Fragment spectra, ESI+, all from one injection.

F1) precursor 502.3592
83.0494|157(C5H7O+)  87.0443|151(C4H7O2+)  89.0599|1000(C4H9O2+)  117.0548|95(C5H9O3+)  117.0912|150(C6H13O2+)  127.0756|114(C7H11O2+)  131.0705|149(C6H11O3+)  133.0861|408(C6H13O3+)  145.0861|133(C7H13O3+)  177.1125|358(C8H17O4+)
Interpretation: C23H52NO10+; most likely C23H48O10 as [M+NH4]+. No structure assigned. Likely class: Organooxygen compounds. Eluted at 368 s.
Chance of each structure for C23H48O10 [M+NH4]+: CC(CO)OCC(C)OCC(C)OCC(C)OCC(C)OCCOCCOCCOCCO (in silico), p=0.09; CC(O)COC(C)COC(C)COC(C)COC(C)COCCOCCOCCOCCO (in silico), p=0.08; something else, p=0.83

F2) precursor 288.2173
89.0599|468  93.0701|198(C7H9+)  116.0708|294(C5H10NO2+)  121.0650|1000(C8H9O+)  133.0862|191  165.0914|419  214.1805|520(C12H24NO2+ (loss of C3H6O2))  228.1962|210(C13H26NO2+ (loss of C2H4O2))  271.1545|348  288.2177|604(C15H30NO4+ (precursor))
Interpretation: Tentative composition C15H30NO4+. Eluted at 369 s.

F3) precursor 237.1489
123.0442|231(C7H7O2+)  131.0857|133(C10H11+)  159.1171|337(C12H15+ (loss of C2H6O3))  163.0756|169(C10H11O2+ (loss of C4H10O))  177.0910|150(C11H13O2+ (loss of C3H8O))  177.1276|182(C12H17O+ (loss of C2H4O2))  181.0862|159(C10H13O3+ (loss of C4H8))  201.0913|250  219.1381|212(C14H19O2+ (loss of H2O))  237.1488|1000(C14H21O3+ (precursor))
Interpretation: C14H21O3+; most likely C14H20O3 as [M+H]+. No structure assigned. Eluted at 369 s.

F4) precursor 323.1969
81.0701|51(C6H9+)  83.0858|282(C6H11+)  117.0548|273(C5H9O3+)  126.0915|1000(C7H12NO+)  131.0705|40  138.0916|41(C8H12NO+)  166.0865|430(C9H12NO2+)  198.1127|82(C10H16NO3+)  291.1707|585(C16H23N2O3+ (loss of CH4O))  323.1955|76(C17H27N2O4+ (precursor))
Interpretation: Composition C17H27N2O4+; not identified further. This scan alone may not settle the call. Eluted at 373 s.

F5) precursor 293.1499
82.0653|121(C5H8N+)  101.0598|271(C5H9O2+)  122.0602|187(C7H8NO+)  134.0965|121(C9H12N+)  146.0966|409(C10H12N+)  173.1079|272(C11H13N2+)  191.1187|143(C11H15N2O+)  206.1178|291(C12H16NO2+ (loss of C3H5NO2))  233.1293|1000(C13H17N2O2+ (loss of C2H4O2))  251.1395|210(C13H19N2O3+ (loss of C2H2O))
Interpretation: Tentative composition C15H21N2O4+. Eluted at 373 s.

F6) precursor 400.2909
83.0858|41(C6H11+)  89.0599|1000(C4H9O2+)  101.0962|161(C6H13O+)  117.0911|53(C6H13O2+)  133.0861|471(C6H13O3+)  145.1225|221(C8H17O2+)  177.1124|138(C8H17O4+)  189.1488|108(C10H21O3+)  327.2017|43(C14H31O8+ (loss of C4H11N))  383.2647|191(C18H39O8+ (loss of NH3))
Interpretation: Likely CCCCOCCOCCOCCOCCOCCOCCOCCO (C18H38O8, [M+NH4]+). Eluted at 374 s.
Chance of each structure for C18H38O8 [M+NH4]+: CCCCOCCOCCOCCOCCOCCOCCOCCO, p=0.72; something else, p=0.28

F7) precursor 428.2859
87.0442|66(C4H7O2+)  89.0599|75(C4H9O2+)  103.0755|165(C5H11O2+)  117.0548|538(C5H9O3+)  117.0911|220(C6H13O2+)  131.0704|1000(C6H11O3+)  145.0861|208(C7H13O3+)  161.1174|62(C8H17O3+)  175.0969|83(C8H15O4+)  175.1330|67(C9H19O3+)
Interpretation: C19H42NO9+; most likely C19H38O9 as [M+NH4]+. No structure assigned. Eluted at 375 s.
Chance of each structure for C19H38O9 [M+NH4]+: COC(=O)CCOCCOCCOCCOCCOCCOCCOC(C)C, p=0.18; CCOCCOCCOCCOCCOCCOCCOCCC(=O)OCC, p=0.14; something else, p=0.68

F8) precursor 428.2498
89.0599|93(C4H9O2+)  103.0755|203(C5H11O2+)  117.0548|1000(C5H9O3+)  117.0911|265(C6H13O2+)  131.0704|838(C6H11O3+)  145.0861|200(C7H13O3+)  161.0812|96(C7H13O4+)  161.1174|83(C8H17O3+)  175.0969|76(C8H15O4+)  175.1331|86(C9H19O3+)
Interpretation: C18H38NO10+; most likely C18H34O10 as [M+NH4]+. No structure assigned. Eluted at 376 s.
Chance of each structure for C18H34O10 [M+NH4]+: CCOC(=O)COCCOCCOCCOCCOCCOCC(=O)OCC, p=0.23; COC(=O)CCOCCOCCOCCOCCOCCOCCC(=O)OC, p=0.08; O=CCOCCOCCOCCOCCOCCOCCOCCOCC=O, p=0.06; CCOC(=O)CCOCCOCCOCCOCCOCCOCC(=O)OC, p=0.03; something else, p=0.60

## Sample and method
Source given for the study: environmental samples
Acquired on: Q Exactive
Preparation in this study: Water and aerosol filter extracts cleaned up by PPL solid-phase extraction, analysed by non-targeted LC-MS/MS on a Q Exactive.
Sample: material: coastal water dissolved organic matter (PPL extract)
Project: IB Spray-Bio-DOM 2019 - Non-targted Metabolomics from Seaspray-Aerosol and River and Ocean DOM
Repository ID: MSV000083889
